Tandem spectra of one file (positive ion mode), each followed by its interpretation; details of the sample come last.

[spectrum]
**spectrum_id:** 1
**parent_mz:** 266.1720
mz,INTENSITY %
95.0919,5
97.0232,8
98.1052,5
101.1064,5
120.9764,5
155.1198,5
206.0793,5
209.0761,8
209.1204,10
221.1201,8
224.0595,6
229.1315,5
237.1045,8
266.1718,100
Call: Tentative composition C13H25NNaO3+. This ion alone may not settle the call. Retention time: 193 s.

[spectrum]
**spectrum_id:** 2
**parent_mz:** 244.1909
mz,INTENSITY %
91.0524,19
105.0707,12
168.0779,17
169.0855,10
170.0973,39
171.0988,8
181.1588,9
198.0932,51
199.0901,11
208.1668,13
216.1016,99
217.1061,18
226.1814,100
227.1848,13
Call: C13H26NO3+; most likely C13H25NO3 as [M+H]+. No structure assigned. Much of the strong signal is not assigned to this ion. Retention time: 194 s.

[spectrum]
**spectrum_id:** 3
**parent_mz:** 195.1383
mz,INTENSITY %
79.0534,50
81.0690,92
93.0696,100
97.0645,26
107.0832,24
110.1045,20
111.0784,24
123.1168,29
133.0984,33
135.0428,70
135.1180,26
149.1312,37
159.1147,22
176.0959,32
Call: Precursor loses CH2O2 to 149.1312. Low-mass fragments fit 123.1168 C9H15+, 93.0696 C7H9+, 79.0534 C6H7+. Retention time: 196 s.

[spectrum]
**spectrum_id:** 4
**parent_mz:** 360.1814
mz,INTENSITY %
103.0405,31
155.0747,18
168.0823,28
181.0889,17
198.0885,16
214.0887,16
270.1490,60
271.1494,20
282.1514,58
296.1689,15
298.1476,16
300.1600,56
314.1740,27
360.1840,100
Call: Precursor loses CH2O2 to 314.1740, C2H4O2 to 300.1600. Retention time: 198 s.

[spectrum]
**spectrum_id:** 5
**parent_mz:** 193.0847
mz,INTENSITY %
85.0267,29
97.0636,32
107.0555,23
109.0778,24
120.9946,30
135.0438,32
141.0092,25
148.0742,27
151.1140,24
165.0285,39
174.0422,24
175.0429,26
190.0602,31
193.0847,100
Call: Tentative composition C9H14NaO3+. A better scan would help confirm this. Much of the strong signal is not assigned to this ion. Retention time: 200 s.

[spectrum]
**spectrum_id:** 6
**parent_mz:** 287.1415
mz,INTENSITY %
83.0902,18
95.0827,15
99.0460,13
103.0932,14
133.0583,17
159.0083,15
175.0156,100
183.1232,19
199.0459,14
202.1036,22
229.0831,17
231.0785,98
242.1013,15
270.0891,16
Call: Precursor loses C4H8 to 231.0785. Retention time: 200 s.

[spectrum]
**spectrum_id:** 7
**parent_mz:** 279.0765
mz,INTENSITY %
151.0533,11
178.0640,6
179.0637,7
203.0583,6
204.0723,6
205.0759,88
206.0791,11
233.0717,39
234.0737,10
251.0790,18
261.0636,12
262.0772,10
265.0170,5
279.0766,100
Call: C16H11N2O3+; most likely C16H10N2O3 as [M+H]+. No structure assigned. A better scan would help confirm this. (p = 0.75). Retention time: 201 s.

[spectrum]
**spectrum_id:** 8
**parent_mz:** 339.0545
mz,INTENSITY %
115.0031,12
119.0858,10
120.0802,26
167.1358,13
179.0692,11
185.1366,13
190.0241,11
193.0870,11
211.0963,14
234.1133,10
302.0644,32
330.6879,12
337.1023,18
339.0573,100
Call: Low-mass fragments fit 120.0802 C8H10N+, 119.0858 C9H11+, 115.0031 C4H3O4+. Possible markers: 120.0802 (phenylalanine immonium). Retention time: 202 s.

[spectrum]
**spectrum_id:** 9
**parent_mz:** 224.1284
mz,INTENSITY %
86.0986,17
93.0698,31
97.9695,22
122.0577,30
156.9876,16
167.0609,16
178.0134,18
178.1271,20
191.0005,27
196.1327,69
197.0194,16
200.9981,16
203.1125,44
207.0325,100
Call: Tentative composition C12H18NO3+. Much of the strong signal is not assigned to this ion. Retention time: 206 s.

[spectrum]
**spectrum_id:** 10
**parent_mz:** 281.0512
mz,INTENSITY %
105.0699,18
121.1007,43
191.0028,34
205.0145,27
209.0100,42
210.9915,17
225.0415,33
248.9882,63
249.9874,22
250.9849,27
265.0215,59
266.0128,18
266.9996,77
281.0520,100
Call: Unassigned. Retention time: 207 s.

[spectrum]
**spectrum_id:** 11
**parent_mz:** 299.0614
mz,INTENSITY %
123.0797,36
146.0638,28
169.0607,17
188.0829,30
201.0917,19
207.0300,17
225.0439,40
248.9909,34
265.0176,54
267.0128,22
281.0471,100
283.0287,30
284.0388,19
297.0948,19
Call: Unassigned. Retention time: 207 s.

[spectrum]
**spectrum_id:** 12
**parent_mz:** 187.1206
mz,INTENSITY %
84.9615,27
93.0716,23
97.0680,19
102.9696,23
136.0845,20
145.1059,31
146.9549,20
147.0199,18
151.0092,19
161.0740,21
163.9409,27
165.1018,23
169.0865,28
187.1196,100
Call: Tentative composition C10H16N2Na+. This ion alone may not settle the call. Much of the strong signal is not assigned to this ion. Retention time: 208 s.

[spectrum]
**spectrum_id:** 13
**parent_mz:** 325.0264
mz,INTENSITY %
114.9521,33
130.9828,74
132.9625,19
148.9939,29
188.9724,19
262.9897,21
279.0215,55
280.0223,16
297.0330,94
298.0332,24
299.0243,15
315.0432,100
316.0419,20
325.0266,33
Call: Likely calcium adduct ion: CaC9H17O8S+. (p = 0.61). Retention time: 210 s.

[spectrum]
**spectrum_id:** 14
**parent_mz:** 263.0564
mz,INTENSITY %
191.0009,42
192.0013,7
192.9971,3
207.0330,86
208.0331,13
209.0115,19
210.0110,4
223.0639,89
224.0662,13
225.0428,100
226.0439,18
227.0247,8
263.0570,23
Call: Likely siloxane background ion. (p = 0.95). Retention time: 213 s.

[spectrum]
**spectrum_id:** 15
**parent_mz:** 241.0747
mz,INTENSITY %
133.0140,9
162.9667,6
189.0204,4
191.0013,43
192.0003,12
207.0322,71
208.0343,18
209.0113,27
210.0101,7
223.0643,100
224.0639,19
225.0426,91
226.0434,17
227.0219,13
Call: Likely siloxane background ion. (p = 0.95). Retention time: 214 s.

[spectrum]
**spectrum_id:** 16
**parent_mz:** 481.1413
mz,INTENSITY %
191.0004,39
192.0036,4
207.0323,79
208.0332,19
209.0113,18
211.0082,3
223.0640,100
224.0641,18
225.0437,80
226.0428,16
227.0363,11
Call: Likely siloxane background ion. (p = 0.95). Retention time: 214 s.

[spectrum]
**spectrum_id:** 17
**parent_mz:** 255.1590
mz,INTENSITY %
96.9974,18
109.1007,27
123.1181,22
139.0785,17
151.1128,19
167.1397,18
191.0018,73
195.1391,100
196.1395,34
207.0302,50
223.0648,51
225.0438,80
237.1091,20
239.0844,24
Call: Tentative composition C14H23O4+. A better scan would help confirm this. Much of the strong signal is not assigned to this ion. Retention time: 215 s.

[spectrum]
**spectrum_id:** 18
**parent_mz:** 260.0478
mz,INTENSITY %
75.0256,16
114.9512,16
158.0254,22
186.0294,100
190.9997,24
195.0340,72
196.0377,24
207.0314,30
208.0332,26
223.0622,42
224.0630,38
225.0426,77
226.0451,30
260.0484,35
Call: Likely metal adduct ion. (p = 0.54). Retention time: 216 s.

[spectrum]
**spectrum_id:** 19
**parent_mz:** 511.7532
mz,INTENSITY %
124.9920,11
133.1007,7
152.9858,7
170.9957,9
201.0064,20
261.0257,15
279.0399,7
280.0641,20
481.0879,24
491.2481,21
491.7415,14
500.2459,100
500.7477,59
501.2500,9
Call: Low-mass fragments fit 133.1007 C10H13+. Retention time: 219 s.

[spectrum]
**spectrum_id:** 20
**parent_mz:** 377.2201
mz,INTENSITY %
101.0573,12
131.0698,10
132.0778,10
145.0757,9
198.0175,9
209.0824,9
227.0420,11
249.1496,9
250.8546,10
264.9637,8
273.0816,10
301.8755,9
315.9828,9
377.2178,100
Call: Tentative composition C22H30N2NaO2+. This ion alone may not settle the call. Retention time: 219 s.

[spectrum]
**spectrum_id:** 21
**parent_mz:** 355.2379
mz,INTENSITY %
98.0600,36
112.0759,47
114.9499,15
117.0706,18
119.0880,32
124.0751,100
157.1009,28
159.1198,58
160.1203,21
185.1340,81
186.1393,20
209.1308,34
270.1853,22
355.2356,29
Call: Tentative composition C22H31N2O2+. (p = 0.77). Retention time: 220 s.

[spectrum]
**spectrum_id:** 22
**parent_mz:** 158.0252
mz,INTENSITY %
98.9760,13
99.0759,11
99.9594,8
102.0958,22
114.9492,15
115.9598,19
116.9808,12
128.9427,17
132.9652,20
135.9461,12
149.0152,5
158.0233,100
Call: Likely inorganic or metal-containing ion. (p = 0.65). Retention time: 223 s.

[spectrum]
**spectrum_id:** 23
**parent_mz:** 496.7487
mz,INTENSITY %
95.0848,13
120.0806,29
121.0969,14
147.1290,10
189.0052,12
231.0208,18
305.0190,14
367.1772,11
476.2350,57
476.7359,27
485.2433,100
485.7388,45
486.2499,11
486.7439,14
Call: Low-mass fragments fit 121.0969 C4H13N2O2+, 120.0806 C8H10N+, 95.0848 C7H11+. Possible markers: 120.0806 (phenylalanine immonium). Retention time: 226 s.

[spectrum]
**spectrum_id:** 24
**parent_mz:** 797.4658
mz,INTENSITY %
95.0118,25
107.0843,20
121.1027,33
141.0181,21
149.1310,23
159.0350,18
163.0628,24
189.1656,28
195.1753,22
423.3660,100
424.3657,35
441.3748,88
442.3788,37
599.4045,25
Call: The ion is C42H69O14+. A better scan would help confirm this. Retention time: 228 s.

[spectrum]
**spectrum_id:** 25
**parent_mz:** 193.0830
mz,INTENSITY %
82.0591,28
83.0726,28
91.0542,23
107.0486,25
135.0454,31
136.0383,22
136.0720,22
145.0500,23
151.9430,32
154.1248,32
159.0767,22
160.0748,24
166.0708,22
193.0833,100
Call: Precursor loses HCN to 166.0708. Retention time: 228 s.

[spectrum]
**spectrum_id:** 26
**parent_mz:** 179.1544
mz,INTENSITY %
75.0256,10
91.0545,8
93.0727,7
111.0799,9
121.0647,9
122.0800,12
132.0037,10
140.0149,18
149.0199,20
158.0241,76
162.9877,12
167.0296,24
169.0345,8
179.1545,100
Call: Tentative composition C11H19N2+. A better scan would help confirm this. Much of the strong signal is not assigned to this ion. Retention time: 229 s.

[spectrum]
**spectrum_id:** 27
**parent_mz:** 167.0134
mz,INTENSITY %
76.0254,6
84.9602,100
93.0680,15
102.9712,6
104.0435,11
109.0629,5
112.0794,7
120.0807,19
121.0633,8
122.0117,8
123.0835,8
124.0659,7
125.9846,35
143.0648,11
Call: Likely inorganic or metal-containing ion. A better scan would help confirm this. (p = 0.75). Retention time: 229 s.

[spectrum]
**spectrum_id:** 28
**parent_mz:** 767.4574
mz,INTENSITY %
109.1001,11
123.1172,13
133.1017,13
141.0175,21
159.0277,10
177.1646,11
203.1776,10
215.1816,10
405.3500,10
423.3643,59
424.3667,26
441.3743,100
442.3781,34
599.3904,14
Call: Likely Soyasaponin IV, CC1(C)CC(O)C2(C)CCC3(C)C(=CCC4C5(C)CCC(OC6OC(C(=O)O)C(O)C(O)C6OC6OCC(O)C(O)C6O)C(C)(CO)C5CCC43C)C2C1 or a close isomer (C41H66O13, [M+H]+). (p = 0.80). Retention time: 230 s.
Chance of each structure for C41H66O13 [M+H]+: Soyasaponin IV, CC1(C)CC(O)C2(C)CCC3(C)C(=CCC4C5(C)CCC(OC6OC(C(=O)O)C(O)C(O)C6OC6OCC(O)C(O)C6O)C(C)(CO)C5CCC43C)C2C1 0.29 | CC1(C)CC(O)C2(C)CCC3(C)C(=CCC4C5(C)CCC(OC6OC(C(=O)O)C(O)C(O)C6OC6OC(CO)C(O)C6O)C(C)(CO)C5CCC43C)C2C1 0.05 | other 0.66

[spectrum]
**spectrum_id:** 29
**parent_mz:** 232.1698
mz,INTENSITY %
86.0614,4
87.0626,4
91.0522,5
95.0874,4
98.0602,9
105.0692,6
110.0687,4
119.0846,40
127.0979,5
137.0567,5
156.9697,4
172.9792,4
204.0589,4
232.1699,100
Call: C15H22NO+; most likely C15H21NO as [M+H]+. No structure assigned. (p = 0.80). Retention time: 232 s.

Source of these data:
Organism or sample type: Eggerthella lenta
MS platform: maXis
Study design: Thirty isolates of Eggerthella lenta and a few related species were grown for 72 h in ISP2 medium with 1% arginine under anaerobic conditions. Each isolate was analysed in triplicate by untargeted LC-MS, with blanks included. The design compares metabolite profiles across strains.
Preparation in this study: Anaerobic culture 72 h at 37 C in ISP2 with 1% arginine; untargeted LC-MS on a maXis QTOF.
Sample metadata: time: 72 h; medium: ISP2 with 1% arginine; strain: 22C; setting: anaerobic, 37 C; method: maXis
Title: UCSF E lenta cultures of 30 isolates
MassIVE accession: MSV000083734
